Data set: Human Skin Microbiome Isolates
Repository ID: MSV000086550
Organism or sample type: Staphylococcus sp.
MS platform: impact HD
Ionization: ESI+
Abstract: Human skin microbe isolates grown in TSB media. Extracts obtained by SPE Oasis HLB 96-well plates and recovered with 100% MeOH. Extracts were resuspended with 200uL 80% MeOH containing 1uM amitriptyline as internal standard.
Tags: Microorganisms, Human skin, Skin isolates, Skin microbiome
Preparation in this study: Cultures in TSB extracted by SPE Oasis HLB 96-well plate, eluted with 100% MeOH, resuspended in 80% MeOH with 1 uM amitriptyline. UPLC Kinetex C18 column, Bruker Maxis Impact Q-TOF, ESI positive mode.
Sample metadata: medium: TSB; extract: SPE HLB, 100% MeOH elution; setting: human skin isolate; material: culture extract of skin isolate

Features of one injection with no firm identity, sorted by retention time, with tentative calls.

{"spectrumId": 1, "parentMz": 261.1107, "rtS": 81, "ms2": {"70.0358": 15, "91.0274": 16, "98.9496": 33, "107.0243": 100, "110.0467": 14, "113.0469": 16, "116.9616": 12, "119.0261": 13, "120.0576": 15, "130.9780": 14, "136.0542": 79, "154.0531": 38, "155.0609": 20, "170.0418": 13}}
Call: Small ions: 155.0609 C10H7N2+.

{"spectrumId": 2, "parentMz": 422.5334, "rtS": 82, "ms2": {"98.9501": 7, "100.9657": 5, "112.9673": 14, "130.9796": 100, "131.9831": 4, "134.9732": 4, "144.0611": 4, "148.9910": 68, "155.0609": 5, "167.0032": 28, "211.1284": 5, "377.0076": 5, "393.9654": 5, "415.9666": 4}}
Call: Reads as inorganic or metal-containing ion. (p = 0.80)

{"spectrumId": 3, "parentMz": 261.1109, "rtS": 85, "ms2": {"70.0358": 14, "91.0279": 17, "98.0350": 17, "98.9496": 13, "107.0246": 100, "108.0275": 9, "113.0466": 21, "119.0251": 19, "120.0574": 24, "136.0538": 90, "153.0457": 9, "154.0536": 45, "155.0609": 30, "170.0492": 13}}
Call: Small ions: 155.0609 C10H7N2+, 98.0350 C3H4N3O+.

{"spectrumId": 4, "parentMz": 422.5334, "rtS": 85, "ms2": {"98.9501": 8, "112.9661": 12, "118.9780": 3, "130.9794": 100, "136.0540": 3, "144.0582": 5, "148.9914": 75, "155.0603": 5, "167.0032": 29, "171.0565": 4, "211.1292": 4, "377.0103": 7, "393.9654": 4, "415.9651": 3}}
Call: Reads as inorganic or metal-containing ion. (p = 0.80)

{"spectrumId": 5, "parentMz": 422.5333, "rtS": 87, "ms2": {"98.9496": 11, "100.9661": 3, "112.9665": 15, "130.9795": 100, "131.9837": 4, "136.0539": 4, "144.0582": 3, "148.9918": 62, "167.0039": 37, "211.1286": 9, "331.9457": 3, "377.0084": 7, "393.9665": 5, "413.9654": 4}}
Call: Reads as inorganic or metal-containing ion. (p = 0.80)

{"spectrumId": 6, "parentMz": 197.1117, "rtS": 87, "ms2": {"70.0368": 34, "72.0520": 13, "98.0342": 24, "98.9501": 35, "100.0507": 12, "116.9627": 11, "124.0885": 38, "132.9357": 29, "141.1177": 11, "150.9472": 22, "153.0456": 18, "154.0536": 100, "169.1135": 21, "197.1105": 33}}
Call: Small ions: 100.0507 C3H6N3O+.

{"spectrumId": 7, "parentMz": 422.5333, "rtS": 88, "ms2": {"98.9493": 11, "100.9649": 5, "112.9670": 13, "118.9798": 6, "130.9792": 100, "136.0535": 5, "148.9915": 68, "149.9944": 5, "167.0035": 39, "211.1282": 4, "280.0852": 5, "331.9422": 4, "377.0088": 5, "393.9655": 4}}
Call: Reads as inorganic or metal-containing ion. (p = 0.80)

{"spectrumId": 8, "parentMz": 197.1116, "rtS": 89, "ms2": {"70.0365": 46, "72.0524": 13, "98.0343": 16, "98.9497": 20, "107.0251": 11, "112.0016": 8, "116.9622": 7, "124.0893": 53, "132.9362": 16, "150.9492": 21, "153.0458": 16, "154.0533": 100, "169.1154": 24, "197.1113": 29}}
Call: Mass differences fit CO to 169.1154.

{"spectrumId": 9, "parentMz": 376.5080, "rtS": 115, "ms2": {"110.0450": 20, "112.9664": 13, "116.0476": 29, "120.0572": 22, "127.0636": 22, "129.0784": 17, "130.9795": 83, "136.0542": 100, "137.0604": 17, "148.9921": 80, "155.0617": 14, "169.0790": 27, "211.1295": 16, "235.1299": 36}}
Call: Reads as inorganic or metal-containing ion. A better scan would help confirm this. (p = 0.78)

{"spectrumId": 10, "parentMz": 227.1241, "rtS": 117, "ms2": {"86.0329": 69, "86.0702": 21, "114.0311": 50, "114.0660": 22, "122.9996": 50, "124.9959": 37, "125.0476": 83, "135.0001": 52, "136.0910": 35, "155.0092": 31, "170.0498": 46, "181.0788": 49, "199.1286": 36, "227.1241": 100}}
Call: Mass differences fit CO to 199.1286. Small ions: 114.0660 C4H8N3O+.

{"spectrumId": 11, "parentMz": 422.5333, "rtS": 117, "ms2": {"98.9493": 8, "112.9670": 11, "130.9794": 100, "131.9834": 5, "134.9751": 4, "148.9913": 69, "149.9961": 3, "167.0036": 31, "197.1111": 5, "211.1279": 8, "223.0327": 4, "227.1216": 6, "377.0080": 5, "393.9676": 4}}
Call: Reads as inorganic or metal-containing ion. (p = 0.80)

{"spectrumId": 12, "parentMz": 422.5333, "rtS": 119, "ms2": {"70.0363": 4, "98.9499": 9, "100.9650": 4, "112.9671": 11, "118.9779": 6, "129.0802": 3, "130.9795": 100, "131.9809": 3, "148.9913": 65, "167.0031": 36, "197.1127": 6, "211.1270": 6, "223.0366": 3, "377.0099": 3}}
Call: Reads as inorganic or metal-containing ion. (p = 0.80)

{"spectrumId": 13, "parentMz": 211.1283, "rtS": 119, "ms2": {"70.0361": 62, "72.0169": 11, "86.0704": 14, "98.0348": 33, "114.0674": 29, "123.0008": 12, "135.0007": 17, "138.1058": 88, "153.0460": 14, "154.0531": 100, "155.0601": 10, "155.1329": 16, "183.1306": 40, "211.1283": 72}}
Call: Small ions: 98.0348 C3H4N3O+.

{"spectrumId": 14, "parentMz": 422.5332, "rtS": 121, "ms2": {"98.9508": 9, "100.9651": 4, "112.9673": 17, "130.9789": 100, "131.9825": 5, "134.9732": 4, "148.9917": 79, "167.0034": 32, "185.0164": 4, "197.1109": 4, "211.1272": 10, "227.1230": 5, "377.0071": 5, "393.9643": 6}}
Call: Reads as inorganic or metal-containing ion. (p = 0.80)

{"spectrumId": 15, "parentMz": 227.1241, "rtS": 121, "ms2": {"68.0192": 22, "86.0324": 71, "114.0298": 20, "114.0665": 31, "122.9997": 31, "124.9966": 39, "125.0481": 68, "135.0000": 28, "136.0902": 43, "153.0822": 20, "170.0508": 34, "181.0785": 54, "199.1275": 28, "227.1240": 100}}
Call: Small ions: 114.0665 C4H8N3O+.

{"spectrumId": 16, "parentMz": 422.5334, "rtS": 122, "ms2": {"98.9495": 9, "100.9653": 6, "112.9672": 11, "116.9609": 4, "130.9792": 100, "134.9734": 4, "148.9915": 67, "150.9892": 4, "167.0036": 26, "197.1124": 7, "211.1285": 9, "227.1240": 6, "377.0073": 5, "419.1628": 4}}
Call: Reads as inorganic or metal-containing ion. (p = 0.80)

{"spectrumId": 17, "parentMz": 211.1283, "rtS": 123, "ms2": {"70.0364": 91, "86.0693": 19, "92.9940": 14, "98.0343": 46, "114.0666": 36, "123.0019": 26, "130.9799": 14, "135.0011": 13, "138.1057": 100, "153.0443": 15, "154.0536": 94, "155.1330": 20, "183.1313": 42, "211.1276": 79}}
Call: Small ions: 114.0666 C4H8N3O+.

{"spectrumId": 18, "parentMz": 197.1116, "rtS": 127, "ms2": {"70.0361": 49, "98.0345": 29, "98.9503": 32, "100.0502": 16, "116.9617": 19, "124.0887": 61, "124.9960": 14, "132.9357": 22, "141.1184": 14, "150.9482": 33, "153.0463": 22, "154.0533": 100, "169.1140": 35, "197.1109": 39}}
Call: Small ions: 100.0502 C3H6N3O+.

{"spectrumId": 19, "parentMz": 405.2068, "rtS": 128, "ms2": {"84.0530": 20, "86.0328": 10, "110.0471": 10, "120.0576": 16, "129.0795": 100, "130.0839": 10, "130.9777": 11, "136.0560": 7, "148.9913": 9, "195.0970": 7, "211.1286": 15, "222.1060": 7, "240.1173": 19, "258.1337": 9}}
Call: Likely magnesium adduct ion: MgC14H34N2O8Na+. (p = 0.58)

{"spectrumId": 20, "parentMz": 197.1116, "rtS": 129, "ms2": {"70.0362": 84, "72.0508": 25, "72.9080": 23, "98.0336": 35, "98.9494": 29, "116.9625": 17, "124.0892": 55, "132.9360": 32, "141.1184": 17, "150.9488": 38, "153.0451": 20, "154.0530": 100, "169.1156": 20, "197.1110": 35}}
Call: Mass differences fit CO to 169.1156.

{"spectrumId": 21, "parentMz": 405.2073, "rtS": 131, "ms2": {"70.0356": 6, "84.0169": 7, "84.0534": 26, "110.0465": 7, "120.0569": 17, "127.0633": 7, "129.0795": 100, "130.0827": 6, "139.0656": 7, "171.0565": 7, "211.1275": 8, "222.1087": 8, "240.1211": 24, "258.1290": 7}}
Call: Likely magnesium adduct ion: MgC14H34N2O8Na+. (p = 0.58)

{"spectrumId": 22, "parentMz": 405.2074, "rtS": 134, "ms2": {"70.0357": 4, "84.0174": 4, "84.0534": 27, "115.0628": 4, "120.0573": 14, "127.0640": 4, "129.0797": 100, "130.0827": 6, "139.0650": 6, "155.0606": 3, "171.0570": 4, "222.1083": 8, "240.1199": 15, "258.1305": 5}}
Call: Likely magnesium adduct ion: MgC14H34N2O8Na+. (p = 0.58)

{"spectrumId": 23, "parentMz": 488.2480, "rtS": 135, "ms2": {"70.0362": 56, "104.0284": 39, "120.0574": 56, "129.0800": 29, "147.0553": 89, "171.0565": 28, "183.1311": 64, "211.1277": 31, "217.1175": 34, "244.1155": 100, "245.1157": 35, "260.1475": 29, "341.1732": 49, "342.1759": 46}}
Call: No annotation.

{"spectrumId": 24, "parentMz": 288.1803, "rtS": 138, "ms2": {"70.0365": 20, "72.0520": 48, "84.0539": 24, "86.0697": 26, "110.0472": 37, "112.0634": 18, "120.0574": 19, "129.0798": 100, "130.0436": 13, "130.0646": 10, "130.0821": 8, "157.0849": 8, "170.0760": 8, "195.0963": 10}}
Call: No confident match or formula.

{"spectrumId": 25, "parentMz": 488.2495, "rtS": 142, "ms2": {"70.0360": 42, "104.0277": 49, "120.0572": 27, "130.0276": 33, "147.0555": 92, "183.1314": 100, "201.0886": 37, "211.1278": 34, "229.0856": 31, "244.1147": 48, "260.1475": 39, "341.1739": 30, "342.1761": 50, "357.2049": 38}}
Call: No annotation.

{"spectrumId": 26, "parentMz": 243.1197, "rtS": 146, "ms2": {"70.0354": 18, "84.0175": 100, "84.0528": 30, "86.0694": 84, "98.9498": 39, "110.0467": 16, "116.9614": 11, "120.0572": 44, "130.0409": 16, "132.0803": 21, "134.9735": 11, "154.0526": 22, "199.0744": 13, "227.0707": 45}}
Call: Small ions: 132.0803 C9H10N+.

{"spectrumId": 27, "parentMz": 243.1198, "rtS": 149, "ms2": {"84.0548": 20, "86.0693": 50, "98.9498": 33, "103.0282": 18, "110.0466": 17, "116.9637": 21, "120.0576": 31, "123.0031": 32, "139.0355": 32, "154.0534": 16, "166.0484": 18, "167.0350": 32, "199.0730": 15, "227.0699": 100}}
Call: Unassigned.

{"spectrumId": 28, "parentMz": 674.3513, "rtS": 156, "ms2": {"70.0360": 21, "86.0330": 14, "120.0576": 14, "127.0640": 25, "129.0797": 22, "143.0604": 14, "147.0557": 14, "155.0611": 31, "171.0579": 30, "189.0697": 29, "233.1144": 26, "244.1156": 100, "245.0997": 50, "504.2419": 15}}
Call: Small ions: 143.0604 C9H7N2+.

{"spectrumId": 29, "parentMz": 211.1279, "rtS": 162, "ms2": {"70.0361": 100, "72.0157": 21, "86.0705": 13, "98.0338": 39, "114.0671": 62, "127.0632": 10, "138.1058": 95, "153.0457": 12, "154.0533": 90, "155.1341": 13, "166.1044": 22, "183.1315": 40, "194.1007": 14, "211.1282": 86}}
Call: Mass differences fit NH3 to 194.1007, CO to 183.1315.
